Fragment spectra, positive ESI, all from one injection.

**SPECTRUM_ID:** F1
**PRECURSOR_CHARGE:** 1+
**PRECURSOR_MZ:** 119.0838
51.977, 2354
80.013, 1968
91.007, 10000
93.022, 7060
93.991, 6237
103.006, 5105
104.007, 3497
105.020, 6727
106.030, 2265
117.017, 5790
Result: Composition C9H11+; not identified further. This scan alone may not settle the call. It comes off at 2.1 min.

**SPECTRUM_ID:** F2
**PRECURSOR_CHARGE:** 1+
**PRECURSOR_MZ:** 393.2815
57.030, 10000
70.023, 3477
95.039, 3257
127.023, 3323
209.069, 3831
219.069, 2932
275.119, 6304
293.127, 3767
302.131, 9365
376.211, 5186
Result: Composition C21H37N4O3+; not identified further. This scan alone may not settle the call. Some main peaks are unassigned, so the spectrum may be mixed. It comes off at 2.1 min.

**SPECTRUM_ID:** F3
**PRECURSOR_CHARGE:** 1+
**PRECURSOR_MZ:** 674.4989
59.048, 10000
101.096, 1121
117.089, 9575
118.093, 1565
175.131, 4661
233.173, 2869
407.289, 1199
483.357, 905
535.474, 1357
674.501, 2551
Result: [M+NH4]+ of C33H68O12, probably PPG (11), CC(O)COC(C)COC(C)COC(C)COC(C)COC(C)COC(C)COC(C)COC(C)COC(C)COC(C)CO. It comes off at 2.2 min.
Chance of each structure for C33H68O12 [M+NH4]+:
PPG (11), CC(O)COC(C)COC(C)COC(C)COC(C)COC(C)COC(C)COC(C)COC(C)COC(C)COC(C)CO 0.86
none of these 0.14
Peak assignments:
59.048 C3H7O+
101.096 C6H13O+
117.089 C6H13O2+
175.131 C9H19O3+
233.173 C12H25O4+
674.501 C33H72NO12+ precursor

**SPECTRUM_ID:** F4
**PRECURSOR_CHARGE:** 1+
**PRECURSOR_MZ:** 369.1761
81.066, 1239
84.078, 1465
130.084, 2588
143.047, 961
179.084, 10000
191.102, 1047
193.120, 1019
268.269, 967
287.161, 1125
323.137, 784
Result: Best ion formula, uncertain: C21H25N2O4+. It comes off at 2.2 min.
Chance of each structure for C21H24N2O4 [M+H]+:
Fmoc-Lys-OH, NCCCCC(NC(=O)OCC1c2ccccc2-c2ccccc21)C(=O)O 0.21
NC(CCCCNC(=O)OCC1c2ccccc2-c2ccccc21)C(=O)O 0.11
none of these 0.68
Peak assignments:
130.084 C6H12NO2+
179.084 C14H11+
191.102 C7H15N2O4+
193.120 C12H17O2+
287.161 C18H23O3+ loss of C3H2N2O
323.137 C19H19N2O3+ loss of C2H6O

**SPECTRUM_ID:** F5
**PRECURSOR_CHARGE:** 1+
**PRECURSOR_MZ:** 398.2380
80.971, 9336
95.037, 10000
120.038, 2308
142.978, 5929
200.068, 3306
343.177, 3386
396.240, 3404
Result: Composition C21H33N3NaO3+; not identified further. This ion alone may not settle the call. It comes off at 2.1 min.

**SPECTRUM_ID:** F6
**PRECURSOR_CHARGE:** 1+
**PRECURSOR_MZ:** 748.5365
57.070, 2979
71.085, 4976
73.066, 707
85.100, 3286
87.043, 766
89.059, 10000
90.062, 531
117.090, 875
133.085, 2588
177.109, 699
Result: [M+NH4]+ of C36H74O14; a weak lead is CCCCCCCCCCOCCOCCOCCOCCOCCOCCOCCOCCOCCOCCOCCOCCOCCO or something close to it. It comes off at 2.3 min.
Chance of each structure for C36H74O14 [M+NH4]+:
CCCCCCCCCCOCCOCCOCCOCCOCCOCCOCCOCCOCCOCCOCCOCCOCCO 0.59
none of these 0.41
Peak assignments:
57.070 C4H9+
71.085 C5H11+
73.066 C4H9O+
85.100 C6H13+
87.043 C4H7O2+
89.059 C4H9O2+
117.090 C6H13O2+
133.085 C6H13O3+

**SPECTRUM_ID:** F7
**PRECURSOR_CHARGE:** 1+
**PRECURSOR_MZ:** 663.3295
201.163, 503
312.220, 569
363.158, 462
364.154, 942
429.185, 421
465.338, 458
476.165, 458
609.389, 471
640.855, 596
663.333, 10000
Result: Best ion formula, uncertain: C31H52KN4O9+. This ion alone may not settle the call. It comes off at 2.2 min.
Peak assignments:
201.163 C15H21+
476.165 C22H31KNO8+
663.333 C31H52KN4O9+ precursor

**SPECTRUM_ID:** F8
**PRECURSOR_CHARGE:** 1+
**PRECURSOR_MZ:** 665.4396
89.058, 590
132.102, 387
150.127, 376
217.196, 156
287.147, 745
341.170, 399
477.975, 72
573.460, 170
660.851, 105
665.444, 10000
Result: Best ion formula, uncertain: C32H66NaO12+. This ion alone may not settle the call. It comes off at 2.3 min.

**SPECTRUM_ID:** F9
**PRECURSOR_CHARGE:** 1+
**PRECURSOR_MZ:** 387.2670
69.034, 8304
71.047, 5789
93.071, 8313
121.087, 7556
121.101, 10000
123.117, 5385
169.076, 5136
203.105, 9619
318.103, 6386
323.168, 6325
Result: Composition C19H40NaO6+; not identified further. This ion alone may not settle the call. It comes off at 2.2 min.

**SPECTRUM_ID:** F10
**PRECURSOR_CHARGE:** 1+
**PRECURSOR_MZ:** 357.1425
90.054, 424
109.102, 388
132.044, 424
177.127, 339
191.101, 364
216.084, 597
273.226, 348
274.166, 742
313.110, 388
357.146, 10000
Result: Low-mass fragments fit 109.102 C8H13+, 90.054 C3H8NO2+. It comes off at 2.2 min.

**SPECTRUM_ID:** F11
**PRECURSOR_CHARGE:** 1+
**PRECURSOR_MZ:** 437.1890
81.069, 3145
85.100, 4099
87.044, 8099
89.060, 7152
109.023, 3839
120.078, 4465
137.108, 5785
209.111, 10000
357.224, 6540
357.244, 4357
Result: Best ion formula, uncertain: C24H30NaO6+. This ion alone may not settle the call. It comes off at 2.2 min.

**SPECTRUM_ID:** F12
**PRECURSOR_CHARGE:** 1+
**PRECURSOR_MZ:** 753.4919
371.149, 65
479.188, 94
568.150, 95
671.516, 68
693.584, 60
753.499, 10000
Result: Best ion formula, uncertain: C36H74NaO14+. This ion alone may not settle the call. It comes off at 2.3 min.

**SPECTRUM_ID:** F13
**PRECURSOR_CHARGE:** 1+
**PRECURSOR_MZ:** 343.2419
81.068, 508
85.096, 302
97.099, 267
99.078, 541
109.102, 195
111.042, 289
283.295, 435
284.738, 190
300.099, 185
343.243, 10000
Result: Composition C17H36NaO5+; not identified further. This ion alone may not settle the call. It comes off at 2.3 min.

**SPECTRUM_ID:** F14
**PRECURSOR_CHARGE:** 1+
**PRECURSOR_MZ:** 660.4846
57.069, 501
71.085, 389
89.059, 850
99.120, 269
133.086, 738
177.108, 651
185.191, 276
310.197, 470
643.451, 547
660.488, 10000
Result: Best ion formula, uncertain: C32H70NO12+. It comes off at 2.3 min.
Chance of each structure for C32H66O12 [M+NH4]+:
CCCCCCCCCCOCCOCCOCCOCCOCCOCCOCCOCCOCCOCCOCCO 0.34
none of these 0.66
Peak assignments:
57.069 C4H9+
71.085 C5H11+
89.059 C4H9O2+
133.086 C6H13O3+
660.488 C32H70NO12+ precursor

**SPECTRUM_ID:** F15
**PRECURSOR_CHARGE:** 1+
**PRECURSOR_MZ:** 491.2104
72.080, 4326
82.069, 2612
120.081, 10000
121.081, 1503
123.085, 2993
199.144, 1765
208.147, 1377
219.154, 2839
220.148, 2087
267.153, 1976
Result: Low-mass fragments fit 120.081 C8H10N+, 72.080 C4H10N+. It comes off at 2.2 min.

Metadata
Species: Antarctic bacteria
Instrument: Agilent QTOF
Study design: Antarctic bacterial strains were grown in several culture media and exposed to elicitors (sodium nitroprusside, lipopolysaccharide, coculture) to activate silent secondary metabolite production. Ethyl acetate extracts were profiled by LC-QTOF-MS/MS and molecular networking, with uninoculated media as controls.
Treatment: sodium nitroprusside (SNP)
Medium: M1
Study: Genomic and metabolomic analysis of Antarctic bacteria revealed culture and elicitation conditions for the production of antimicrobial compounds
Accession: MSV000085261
